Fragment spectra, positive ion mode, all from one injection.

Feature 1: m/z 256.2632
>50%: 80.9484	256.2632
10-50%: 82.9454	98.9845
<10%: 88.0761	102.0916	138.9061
Ion formula probably C16H34NO+. The call may need more than this one scan. Much of the strong signal is not assigned to this ion. Eluted at 15.3 min.

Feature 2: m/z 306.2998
>50%: 80.9484	89.0602	107.0706 [C4H11O3+]
10-50%: 57.0706 [C4H9+]	71.0862 [C5H11+]
<10%: 53.9357	65.0734	85.1017 [C6H13+]	96.0448	126.0551	209.7788	216.7940	240.0504	260.2459	299.9679
Ion formula probably C17H40NO3+. Eluted at 14.9 min.
Ranked candidates for C17H36O3 [M+NH4]+: 2-(2-tridecoxyethoxy)ethanol, CCCCCCCCCCCCCOCCOCCO (39%); not listed (61%)

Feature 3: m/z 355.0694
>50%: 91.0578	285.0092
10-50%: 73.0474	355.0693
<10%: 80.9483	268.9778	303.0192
Reads as siloxane background ion. Eluted at 14.8 min.

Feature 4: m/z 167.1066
>50%: 107.0859 [C8H11+]	121.1014 [C9H13+]	149.0233	149.0961 [C10H13O+]	167.1066 [C10H15O2+ precursor]
10-50%: 69.0705 [C5H9+]	79.0548 [C6H7+]	83.0861 [C6H11+]	93.0704 [C7H9+]	97.0652 [C6H9O+]	107.0495 [C7H7O+]	109.0651 [C7H9O+]	111.0807 [C7H11O+]	121.0650 [C8H9O+]	125.0961 [C8H13O+]	139.0754 [C8H11O2+]	139.1116 [C9H15O+]	149.1324
C10H15O2+; most likely C10H14O2 as [M+H]+. No structure assigned. Eluted at 15.1 min.

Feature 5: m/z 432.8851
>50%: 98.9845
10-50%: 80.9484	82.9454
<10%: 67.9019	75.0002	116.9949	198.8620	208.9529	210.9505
Reads as inorganic or metal-containing ion. Eluted at 15.1 min.

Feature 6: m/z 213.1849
>50%: 88.0763
10-50%: 57.0707 [C4H9+]	69.0706 [C5H9+]	81.0706 [C6H9+]	83.0862 [C6H11+]	85.0655 [C5H9O+]	95.0861 [C7H11+]	97.1017 [C7H13+]	107.0860 [C8H11+]	121.1015	139.1120 [C9H15O+]	177.1641 [C13H21+]	213.1853 [C13H25O2+ precursor]
<10%: 109.1015 [C8H13+]	131.0818	135.1170 [C10H15+]	149.1326 [C11H17+]	195.1749 [C13H23O+]
C13H25O2+; most likely C13H24O2 as [M+H]+. No structure assigned. Eluted at 15.2 min.

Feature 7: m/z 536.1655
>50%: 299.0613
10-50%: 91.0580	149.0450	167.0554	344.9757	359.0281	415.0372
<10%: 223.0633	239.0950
Reads as siloxane background ion. Eluted at 15.5 min.

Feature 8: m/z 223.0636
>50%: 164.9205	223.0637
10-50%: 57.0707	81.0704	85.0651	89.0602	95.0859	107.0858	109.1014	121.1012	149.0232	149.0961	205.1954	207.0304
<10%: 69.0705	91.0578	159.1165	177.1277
Fragments with one fitting formula: 107.0858 C8H11+, 95.0859 C7H11+, 89.0602 C4H9O2+, 85.0651 C5H9O+, 81.0704 C6H9+, 69.0705 C5H9+, 57.0707 C4H9+. Eluted at 15.1 min.

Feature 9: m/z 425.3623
>50%: 71.0862 [C5H11+]	113.0963 [C7H13O+]	277.2159	295.2264 [C18H31O3+]
10-50%: 57.0707 [C4H9+]	67.0549 [C5H7+]	85.1017 [C6H13+]	95.0859 [C7H11+]	96.8935	121.1013 [C9H13+]	139.1118 [C9H15O+]	165.1273 [C11H17O+]	183.1381 [C11H19O2+]
<10%: 99.0808 [C6H11O+]	141.1275 [C9H17O+]	149.0960 [C10H13O+]	169.1222 [C10H17O2+]	179.1432 [C12H19O+]
C26H49O4+; most likely C26H48O4 as [M+H]+. No structure assigned. Eluted at 15.4 min.

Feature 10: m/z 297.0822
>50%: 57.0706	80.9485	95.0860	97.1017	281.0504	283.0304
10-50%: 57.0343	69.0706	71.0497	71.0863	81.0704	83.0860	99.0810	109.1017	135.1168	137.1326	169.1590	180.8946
Fragments with one fitting formula: 95.0860 C7H11+, 83.0860 C6H11+, 81.0704 C6H9+, 71.0863 C5H11+, 71.0497 C4H7O+, 69.0706 C5H9+, 57.0706 C4H9+, 57.0343 C3H5O+. Eluted at 15.0 min.

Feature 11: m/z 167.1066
>50%: 107.0495 [C7H7O+]	107.0858 [C8H11+]	121.1014 [C9H13+]	149.0233	149.0960 [C10H13O+]	167.1067 [C10H15O2+ precursor]
10-50%: 57.0343 [C3H5O+]	69.0705 [C5H9+]	81.0704 [C6H9+]	83.0861 [C6H11+]	93.0703 [C7H9+]	95.0860 [C7H11+]	97.0651 [C6H9O+]	109.0650 [C7H9O+]	111.0807 [C7H11O+]	125.0962 [C8H13O+]	139.1116 [C9H15O+]	149.1325
C10H15O2+; most likely C10H14O2 as [M+H]+. No structure assigned. Eluted at 14.5 min.
Ranked candidates for C10H14O2 [M+H]+: Nepetalactone, CC1=COC(=O)C2C(C)CCC12 (3%); 4-(3-hydroxybutyl)phenol, CC(O)CCc1ccc(O)cc1 (3%); 3a,6-dimethyl-3,4,5,7a-tetrahydro-1-benzofuran-2-one, CC1=CC2OC(=O)CC2(C)CC1 (3%); not listed (91%)

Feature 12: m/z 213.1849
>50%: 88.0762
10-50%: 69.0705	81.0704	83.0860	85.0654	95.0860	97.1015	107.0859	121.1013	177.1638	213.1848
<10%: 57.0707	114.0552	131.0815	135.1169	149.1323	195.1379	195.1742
Composition C13H25O2+; not identified further. Eluted at 14.7 min.

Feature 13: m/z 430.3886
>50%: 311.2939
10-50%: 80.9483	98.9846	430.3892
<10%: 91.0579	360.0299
Ion formula probably C25H52NO4+. Eluted at 15.1 min.

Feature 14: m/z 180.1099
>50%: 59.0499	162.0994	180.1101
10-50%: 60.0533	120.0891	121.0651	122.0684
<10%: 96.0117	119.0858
Composition C11H15O2+; not identified further. What was isolated is the M+1 isotope of that ion. Eluted at 14.6 min.

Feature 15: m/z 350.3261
>50%: 89.0602	151.0965 [C6H15O4+]
10-50%: 57.0706 [C4H9+]	71.0861 [C5H11+]	80.9484	85.1016 [C6H13+]	133.0860
<10%: 107.0706 [C4H11O3+]
[M+NH4]+ of C19H40O4; a weak lead is 2-[2-(2-tridecoxyethoxy)ethoxy]ethanol, CCCCCCCCCCCCCOCCOCCOCCO or something close to it. Likely class: Organooxygen compounds. Eluted at 14.6 min.
Ranked candidates for C19H40O4 [M+NH4]+: 2-[2-(2-tridecoxyethoxy)ethoxy]ethanol, CCCCCCCCCCCCCOCCOCCOCCO (34%); 2-[2-[2-(11-methyldodecoxy)ethoxy]ethoxy]ethanol, CC(C)CCCCCCCCCCOCCOCCOCCO (7%); not listed (59%)

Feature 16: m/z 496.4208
>50%: 89.0602	133.0860
10-50%: 80.9483	283.1750 [C12H27O7+]
<10%: 82.9455	177.1122	184.0734	196.8652	227.2005 [C14H27O2+]	491.0528
C26H58NO7+; most likely C26H54O7 as [M+NH4]+. No structure assigned. Eluted at 14.9 min.
Ranked candidates for C26H54O7 [M+NH4]+: 3,6,9,12,15,18-Hexaoxadotriacontan-1-ol, CCCCCCCCCCCCCCOCCOCCOCCOCCOCCOCCO (30%); CCCCCCCCCCCCC(C)OCCOCCOCCOCCOCCOCCO (in silico) (7%); not listed (63%)

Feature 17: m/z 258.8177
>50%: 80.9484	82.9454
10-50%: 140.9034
Reads as inorganic or metal-containing ion. Eluted at 14.7 min.

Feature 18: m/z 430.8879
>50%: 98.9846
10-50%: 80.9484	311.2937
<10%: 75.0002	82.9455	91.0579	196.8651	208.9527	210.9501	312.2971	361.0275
Reads as inorganic or metal-containing ion. Eluted at 15.0 min.

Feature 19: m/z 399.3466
>50%: 57.0707 [C4H9+]	71.0862 [C5H11+]	85.1016 [C6H13+]	101.0602 [C5H9O2+]	111.0443 [C6H7O2+]	129.0548 [C6H9O3+]	296.2943
10-50%: 67.9021	67.9038	147.0651 [C6H11O4+]
<10%: 83.0496 [C5H7O+]	95.0860 [C7H11+]	96.9900	97.1016 [C7H13+]	126.9255	265.3338	284.9993	329.9594
C24H47O4+; most likely C24H46O4 as [M+H]+. No structure assigned. Likely class: Fatty Acyls. Eluted at 14.6 min.
Ranked candidates for C24H46O4 [M+H]+: bis(7-methyloctyl) hexanedioate, CC(C)CCCCCCOC(=O)CCCCC(=O)OCCCCCCC(C)C (16%); dinonyl hexanedioate, CCCCCCCCCOC(=O)CCCCC(=O)OCCCCCCCCC (3%); not listed (81%)

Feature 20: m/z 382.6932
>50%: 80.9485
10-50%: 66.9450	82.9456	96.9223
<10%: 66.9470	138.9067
Reads as inorganic or metal-containing ion. Eluted at 15.2 min.

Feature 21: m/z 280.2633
>50%: 149.0234	150.0267
10-50%: 57.0706 [C4H9+]	67.9423	69.0705 [C5H9+]	81.0705 [C6H9+]	83.0860 [C6H11+]	95.0861 [C7H11+]	97.1015 [C7H13+]	109.1015 [C8H13+]	123.1170 [C9H15+]	164.9207	245.2261 [C18H29+]	263.2367 [C18H31O+]	280.2632 [C18H34NO+ precursor]
<10%: 137.1324 [C10H17+]	163.1480 [C12H19+]	220.1453
Composition C18H34NO+; not identified further. Eluted at 14.7 min.

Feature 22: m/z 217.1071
>50%: 111.0444 [C6H7O2+]	155.0702 [C8H11O3+]	173.0808 [C8H13O4+]	217.1069 [C10H17O5+ precursor]
10-50%: 57.0707 [C4H9+]	71.0862 [C5H11+]	89.0602 [C4H9O2+]	101.0602 [C5H9O2+]	129.0547 [C6H9O3+]
<10%: 83.0497 [C5H7O+]	89.0425	105.0373	199.0964 [C10H15O4+]
[M+H]+ of C10H16O5; a weak lead is Lactone G (AA-DEG), O=C1CCCCC(=O)OCCOCCO1 or something close to it. Eluted at 14.6 min.
Ranked candidates for C10H16O5 [M+H]+: Lactone G (AA-DEG), O=C1CCCCC(=O)OCCOCCO1 (30%); not listed (70%)

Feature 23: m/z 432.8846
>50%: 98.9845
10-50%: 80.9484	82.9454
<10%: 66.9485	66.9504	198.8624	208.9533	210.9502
Reads as inorganic or metal-containing ion. Eluted at 14.5 min.

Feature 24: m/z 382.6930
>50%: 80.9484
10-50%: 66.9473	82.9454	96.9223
Reads as inorganic or metal-containing ion. Eluted at 14.5 min.

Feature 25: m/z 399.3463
>50%: 71.0862 [C5H11+]	101.0600 [C5H9O2+]	111.0444 [C6H7O2+]	129.0547 [C6H9O3+]	296.2946
10-50%: 57.0707 [C4H9+]	85.1017 [C6H13+]	147.0650 [C6H11O4+]
<10%: 55.0551 [C4H7+]	69.0706 [C5H9+]	83.0496 [C5H7O+]	96.8936	117.1196	134.9384	173.8827	227.1661
C24H47O4+; most likely C24H46O4 as [M+H]+. No structure assigned. Likely class: Fatty Acyls. Eluted at 15.1 min.
Ranked candidates for C24H46O4 [M+H]+: bis(7-methyloctyl) hexanedioate, CC(C)CCCCCCOC(=O)CCCCC(=O)OCCCCCCC(C)C (16%); dinonyl hexanedioate, CCCCCCCCCOC(=O)CCCCC(=O)OCCCCCCCCC (3%); not listed (81%)

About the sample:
Mass spectrometer: Q Exactive
Run type: blank
Project: MetaboLights MTBLS746 - GNPS Spatial metabolomics of in situ, host-microbe interactions (UPLC-MS/MS assay)
